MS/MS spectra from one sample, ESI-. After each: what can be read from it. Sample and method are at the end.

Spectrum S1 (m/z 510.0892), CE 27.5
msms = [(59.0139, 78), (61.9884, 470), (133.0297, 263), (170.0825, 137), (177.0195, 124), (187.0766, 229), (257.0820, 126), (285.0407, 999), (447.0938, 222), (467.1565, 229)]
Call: Fragments with one fitting formula: 170.0825 C8H12NO3-, 59.0139 C2H3O2-. Formula: undetermined. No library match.

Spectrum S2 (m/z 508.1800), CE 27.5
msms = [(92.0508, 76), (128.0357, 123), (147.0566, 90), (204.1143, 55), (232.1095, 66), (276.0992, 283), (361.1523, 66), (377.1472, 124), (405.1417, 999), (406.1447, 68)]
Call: Likely metal adduct ion.

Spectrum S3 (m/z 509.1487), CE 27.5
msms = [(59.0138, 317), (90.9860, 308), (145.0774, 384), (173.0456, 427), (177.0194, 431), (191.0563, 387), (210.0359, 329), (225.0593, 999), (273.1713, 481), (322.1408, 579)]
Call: Fragments with one fitting formula: 145.0774 C9H9N2-, 59.0138 C2H3O2-. Formula: undetermined. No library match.

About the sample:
Species named by the depositors: Juncus setchuensis
Mass spectrometer: Q Exactive
Study: Reference metabolome of Juncus setchuensis, several tissues, redundant spectra removed
